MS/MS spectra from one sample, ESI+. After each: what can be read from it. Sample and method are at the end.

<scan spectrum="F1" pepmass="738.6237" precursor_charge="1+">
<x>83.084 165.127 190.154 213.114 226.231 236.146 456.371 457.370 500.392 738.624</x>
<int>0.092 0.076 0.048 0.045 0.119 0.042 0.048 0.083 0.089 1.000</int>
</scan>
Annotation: Tentative composition C44H84NO7+. This scan alone may not settle the call. Elutes at 1463 s.

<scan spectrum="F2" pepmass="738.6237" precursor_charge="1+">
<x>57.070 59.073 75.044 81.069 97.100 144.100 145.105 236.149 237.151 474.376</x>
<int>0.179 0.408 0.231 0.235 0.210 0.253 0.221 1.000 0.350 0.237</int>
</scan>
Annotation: Tentative composition C44H84NO7+. Class: Glycerolipids. Elutes at 1463 s.
Peaks: 236.149: C10H22NO5+; 75.044: C3H7O2+; 57.070: C4H9+

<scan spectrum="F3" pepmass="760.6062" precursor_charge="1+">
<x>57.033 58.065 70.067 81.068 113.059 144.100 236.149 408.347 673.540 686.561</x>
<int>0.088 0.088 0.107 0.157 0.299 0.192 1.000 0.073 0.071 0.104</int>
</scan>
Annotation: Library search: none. Formula: undetermined. Small ions: 57.033 C3H5O+. Elutes at 1476 s.

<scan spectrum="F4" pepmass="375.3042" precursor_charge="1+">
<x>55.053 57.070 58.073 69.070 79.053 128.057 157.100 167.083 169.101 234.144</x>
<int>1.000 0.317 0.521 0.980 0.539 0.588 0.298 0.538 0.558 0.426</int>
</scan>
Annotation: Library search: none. Formula: undetermined. Small ions: 169.101 C13H13+, 57.070 C4H9+. Elutes at 1477 s.

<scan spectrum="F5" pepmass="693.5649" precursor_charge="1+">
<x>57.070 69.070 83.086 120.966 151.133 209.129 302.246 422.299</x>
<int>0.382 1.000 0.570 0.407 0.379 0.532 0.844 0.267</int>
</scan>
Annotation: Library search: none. Formula: undetermined. Small ions: 83.086 C6H11+, 69.070 C5H9+, 57.070 C4H9+. Elutes at 1467 s.

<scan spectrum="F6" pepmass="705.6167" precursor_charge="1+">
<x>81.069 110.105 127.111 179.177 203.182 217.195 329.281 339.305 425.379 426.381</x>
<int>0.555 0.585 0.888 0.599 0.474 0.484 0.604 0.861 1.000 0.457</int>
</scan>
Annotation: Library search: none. Formula: undetermined. Elutes at 1481 s.

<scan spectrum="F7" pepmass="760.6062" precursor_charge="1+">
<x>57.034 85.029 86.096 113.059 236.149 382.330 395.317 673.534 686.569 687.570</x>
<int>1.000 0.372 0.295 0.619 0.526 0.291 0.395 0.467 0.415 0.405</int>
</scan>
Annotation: Tentative composition C44H83NNaO7+. This ion alone may not settle the call. Elutes at 1467 s.
Peaks: 686.569: C41H77NNaO5+ (C3H6O2 lost); 395.317: C24H43O4+; 236.149: C10H22NO5+; 113.059: C6H9O2+; 86.096: C5H12N+; 85.029: C4H5O2+; 57.034: C3H5O+

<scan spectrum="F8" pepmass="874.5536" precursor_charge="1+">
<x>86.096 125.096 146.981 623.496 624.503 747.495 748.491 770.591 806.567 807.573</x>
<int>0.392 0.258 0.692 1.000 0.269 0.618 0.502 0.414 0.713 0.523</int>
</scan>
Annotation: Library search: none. Formula: undetermined. Small ions: 86.096 C5H12N+. Often a marker: 86.096 (leucine or isoleucine immonium); isomers are possible. Elutes at 1471 s.

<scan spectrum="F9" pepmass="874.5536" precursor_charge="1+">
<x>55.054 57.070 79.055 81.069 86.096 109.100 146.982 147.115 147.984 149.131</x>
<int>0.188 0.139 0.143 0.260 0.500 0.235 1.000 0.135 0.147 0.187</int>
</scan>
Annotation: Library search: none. Formula: undetermined. Small ions: 57.070 C4H9+, 55.054 C4H7+. Elutes at 1460 s.

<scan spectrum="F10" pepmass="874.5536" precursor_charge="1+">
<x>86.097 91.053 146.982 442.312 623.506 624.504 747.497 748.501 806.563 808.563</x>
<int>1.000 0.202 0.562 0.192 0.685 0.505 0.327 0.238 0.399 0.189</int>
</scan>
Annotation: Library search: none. Formula: undetermined. Small ions: 86.097 C5H12N+. Often a marker: 86.097 (leucine or isoleucine immonium); isomers are possible. Elutes at 1478 s.

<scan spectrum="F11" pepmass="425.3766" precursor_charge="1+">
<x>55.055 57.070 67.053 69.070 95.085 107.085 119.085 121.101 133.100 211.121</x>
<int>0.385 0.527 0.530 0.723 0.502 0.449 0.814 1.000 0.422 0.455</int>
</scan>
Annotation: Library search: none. Formula: undetermined. Small ions: 121.101 C9H13+, 95.085 C7H11+, 69.070 C5H9+, 57.070 C4H9+. Elutes at 1483 s.

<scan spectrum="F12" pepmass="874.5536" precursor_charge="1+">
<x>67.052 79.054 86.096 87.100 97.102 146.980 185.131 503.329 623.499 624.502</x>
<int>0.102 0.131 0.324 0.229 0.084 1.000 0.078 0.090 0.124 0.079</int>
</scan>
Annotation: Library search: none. Formula: undetermined. Small ions: 97.102 C7H13+, 86.096 C5H12N+, 79.054 C6H7+. Often a marker: 86.096 (leucine or isoleucine immonium); isomers are possible. Elutes at 1461 s.

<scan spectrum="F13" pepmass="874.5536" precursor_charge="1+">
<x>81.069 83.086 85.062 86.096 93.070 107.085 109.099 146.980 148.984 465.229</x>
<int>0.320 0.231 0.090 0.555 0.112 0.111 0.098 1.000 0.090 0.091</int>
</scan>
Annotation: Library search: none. Formula: undetermined. Small ions: 107.085 C8H11+, 93.070 C7H9+, 86.096 C5H12N+. Often a marker: 86.096 (leucine or isoleucine immonium); isomers are possible. Elutes at 1478 s.

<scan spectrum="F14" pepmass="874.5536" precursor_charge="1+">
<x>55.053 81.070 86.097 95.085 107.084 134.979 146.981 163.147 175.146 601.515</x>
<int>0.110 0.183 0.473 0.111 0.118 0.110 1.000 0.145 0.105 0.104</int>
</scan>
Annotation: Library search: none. Formula: undetermined. Small ions: 86.097 C5H12N+, 81.070 C6H9+. Often a marker: 86.097 (leucine or isoleucine immonium); isomers are possible. Elutes at 1471 s.

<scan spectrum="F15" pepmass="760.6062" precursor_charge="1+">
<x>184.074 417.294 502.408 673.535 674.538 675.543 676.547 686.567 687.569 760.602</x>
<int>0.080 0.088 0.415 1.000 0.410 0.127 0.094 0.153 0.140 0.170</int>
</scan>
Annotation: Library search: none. Formula: undetermined. Elutes at 1482 s.

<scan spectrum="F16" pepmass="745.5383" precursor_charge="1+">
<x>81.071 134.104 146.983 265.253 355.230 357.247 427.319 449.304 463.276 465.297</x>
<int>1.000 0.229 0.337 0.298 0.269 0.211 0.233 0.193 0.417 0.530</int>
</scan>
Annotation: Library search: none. Formula: undetermined. Elutes at 1463 s.

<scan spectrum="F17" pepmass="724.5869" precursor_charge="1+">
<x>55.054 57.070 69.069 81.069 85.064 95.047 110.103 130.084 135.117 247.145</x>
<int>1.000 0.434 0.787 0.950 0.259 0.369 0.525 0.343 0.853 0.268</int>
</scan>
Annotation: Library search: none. Formula: undetermined. Small ions: 135.117 C10H15+, 81.069 C6H9+, 57.070 C4H9+, 55.054 C4H7+. Elutes at 1464 s.

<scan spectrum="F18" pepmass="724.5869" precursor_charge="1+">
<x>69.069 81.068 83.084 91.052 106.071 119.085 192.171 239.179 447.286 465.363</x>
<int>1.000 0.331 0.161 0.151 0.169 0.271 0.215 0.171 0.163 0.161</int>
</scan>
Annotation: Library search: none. Formula: undetermined. Small ions: 119.085 C9H11+. Elutes at 1466 s.

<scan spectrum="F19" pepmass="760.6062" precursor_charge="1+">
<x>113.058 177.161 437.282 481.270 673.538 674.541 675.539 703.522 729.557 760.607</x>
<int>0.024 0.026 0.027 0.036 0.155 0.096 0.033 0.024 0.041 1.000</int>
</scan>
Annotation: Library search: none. Formula: undetermined. Elutes at 1482 s.

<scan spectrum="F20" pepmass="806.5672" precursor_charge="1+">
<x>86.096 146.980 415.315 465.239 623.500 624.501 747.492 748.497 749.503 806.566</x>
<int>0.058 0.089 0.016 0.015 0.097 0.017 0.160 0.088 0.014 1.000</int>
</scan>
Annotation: Tentative composition C44H82NNaO8P+. Class: Glycerophospholipids. Elutes at 1480 s.
Peaks: 806.566: precursor; 747.492: C41H73NaO8P+ (C3H9N lost); 465.239: C23H39NaO6P+; 86.096: C5H12N+

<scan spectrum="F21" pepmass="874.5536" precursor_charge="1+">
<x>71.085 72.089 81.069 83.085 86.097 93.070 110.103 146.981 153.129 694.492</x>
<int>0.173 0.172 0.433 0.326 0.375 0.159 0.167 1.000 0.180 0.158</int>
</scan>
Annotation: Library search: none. Formula: undetermined. Small ions: 86.097 C5H12N+, 83.085 C6H11+, 81.069 C6H9+. Often a marker: 86.097 (leucine or isoleucine immonium); isomers are possible. Elutes at 1474 s.

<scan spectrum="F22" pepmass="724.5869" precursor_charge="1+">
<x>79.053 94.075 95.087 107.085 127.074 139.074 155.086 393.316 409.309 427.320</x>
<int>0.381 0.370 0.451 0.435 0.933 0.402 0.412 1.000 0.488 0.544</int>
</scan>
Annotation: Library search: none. Formula: undetermined. Small ions: 107.085 C8H11+. Elutes at 1464 s.

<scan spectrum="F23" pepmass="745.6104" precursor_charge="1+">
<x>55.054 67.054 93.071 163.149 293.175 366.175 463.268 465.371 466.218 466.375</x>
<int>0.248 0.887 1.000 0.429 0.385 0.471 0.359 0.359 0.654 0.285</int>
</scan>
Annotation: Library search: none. Formula: undetermined. Small ions: 67.054 C5H7+, 55.054 C4H7+. Elutes at 1481 s.

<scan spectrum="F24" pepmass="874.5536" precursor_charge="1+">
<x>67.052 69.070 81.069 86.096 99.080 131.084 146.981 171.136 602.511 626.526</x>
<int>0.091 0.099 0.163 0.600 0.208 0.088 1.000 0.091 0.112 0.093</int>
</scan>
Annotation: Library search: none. Formula: undetermined. Small ions: 86.096 C5H12N+, 69.070 C5H9+. Often a marker: 86.096 (leucine or isoleucine immonium); isomers are possible. Elutes at 1469 s.

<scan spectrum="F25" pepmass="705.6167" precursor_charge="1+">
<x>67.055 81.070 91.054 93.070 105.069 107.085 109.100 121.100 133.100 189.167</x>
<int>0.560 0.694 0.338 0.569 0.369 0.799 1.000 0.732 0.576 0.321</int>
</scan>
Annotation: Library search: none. Formula: undetermined. Small ions: 93.070 C7H9+, 91.054 C7H7+, 81.070 C6H9+. Often a marker: 91.054 (benzyl or tropylium); isomers are possible. Elutes at 1480 s.

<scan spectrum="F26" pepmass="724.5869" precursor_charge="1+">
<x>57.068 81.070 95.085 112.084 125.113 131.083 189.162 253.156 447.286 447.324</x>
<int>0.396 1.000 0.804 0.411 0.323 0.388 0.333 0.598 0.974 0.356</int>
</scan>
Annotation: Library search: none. Formula: undetermined. Small ions: 95.085 C7H11+, 81.070 C6H9+. Elutes at 1464 s.

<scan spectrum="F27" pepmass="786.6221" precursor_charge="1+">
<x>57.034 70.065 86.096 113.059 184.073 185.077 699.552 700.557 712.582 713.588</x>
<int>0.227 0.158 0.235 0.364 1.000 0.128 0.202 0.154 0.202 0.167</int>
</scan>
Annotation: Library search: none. Formula: undetermined. Small ions: 86.096 C5H12N+, 70.065 C4H8N+, 57.034 C3H5O+. Often a marker: 70.065 (proline immonium); isomers are possible. Elutes at 1480 s.

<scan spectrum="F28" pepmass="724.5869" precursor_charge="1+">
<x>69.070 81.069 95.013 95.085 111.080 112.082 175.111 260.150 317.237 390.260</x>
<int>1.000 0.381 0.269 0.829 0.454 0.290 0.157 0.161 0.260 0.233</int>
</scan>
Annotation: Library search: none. Formula: undetermined. Small ions: 111.080 C7H11O+, 95.013 C5H3O2+, 69.070 C5H9+. Elutes at 1465 s.

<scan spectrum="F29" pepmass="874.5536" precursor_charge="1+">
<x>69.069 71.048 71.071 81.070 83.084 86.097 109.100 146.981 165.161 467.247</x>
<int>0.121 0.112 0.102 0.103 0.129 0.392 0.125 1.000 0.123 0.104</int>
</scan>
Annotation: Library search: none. Formula: undetermined. Small ions: 86.097 C5H12N+, 81.070 C6H9+. Often a marker: 86.097 (leucine or isoleucine immonium); isomers are possible. Elutes at 1465 s.

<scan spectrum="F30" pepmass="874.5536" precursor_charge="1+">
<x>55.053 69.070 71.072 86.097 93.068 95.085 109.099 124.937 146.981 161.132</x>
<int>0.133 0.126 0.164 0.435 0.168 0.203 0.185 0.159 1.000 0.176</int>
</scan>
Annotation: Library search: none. Formula: undetermined. Small ions: 86.097 C5H12N+. Often a marker: 86.097 (leucine or isoleucine immonium); isomers are possible. Elutes at 1473 s.

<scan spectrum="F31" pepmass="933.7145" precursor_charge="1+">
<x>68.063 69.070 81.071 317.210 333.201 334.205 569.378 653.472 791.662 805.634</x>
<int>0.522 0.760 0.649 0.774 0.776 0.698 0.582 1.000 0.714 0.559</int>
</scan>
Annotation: Tentative composition C57H98NaO8+. This spectrum alone may not be enough to confirm it. Elutes at 1462 s.

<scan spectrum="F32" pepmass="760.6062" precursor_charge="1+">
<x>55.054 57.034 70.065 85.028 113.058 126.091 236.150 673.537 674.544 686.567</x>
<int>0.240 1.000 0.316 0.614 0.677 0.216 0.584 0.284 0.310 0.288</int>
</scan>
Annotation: Tentative composition C44H83NNaO7+. This ion alone may not settle the call. Elutes at 1465 s.
Peaks: 686.567: C41H77NNaO5+ (C3H6O2 lost); 673.537: C40H74NaO6+ (C4H9NO lost); 236.150: C10H22NO5+; 126.091: C7H12NO+; 113.058: C4H10NaO2+; 85.028: C4H5O2+; 70.065: C4H8N+; 57.034: C3H5O+; 55.054: C4H7+

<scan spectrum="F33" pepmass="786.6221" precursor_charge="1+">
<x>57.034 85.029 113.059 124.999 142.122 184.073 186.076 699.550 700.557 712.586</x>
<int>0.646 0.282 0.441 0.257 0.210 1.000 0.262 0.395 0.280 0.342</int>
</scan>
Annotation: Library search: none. Formula: undetermined. Small ions: 57.034 C3H5O+. Elutes at 1482 s.

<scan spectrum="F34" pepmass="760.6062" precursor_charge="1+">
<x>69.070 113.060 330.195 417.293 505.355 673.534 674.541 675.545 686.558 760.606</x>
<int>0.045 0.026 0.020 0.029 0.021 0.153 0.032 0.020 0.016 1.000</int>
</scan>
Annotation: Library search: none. Formula: undetermined. Small ions: 113.060 C6H9O2+, 69.070 C5H9+. Elutes at 1477 s.

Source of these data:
Sample origin: Tolypocladium inflatum
Mass spectrometer: 6545 Q-TOF LC/MS
Study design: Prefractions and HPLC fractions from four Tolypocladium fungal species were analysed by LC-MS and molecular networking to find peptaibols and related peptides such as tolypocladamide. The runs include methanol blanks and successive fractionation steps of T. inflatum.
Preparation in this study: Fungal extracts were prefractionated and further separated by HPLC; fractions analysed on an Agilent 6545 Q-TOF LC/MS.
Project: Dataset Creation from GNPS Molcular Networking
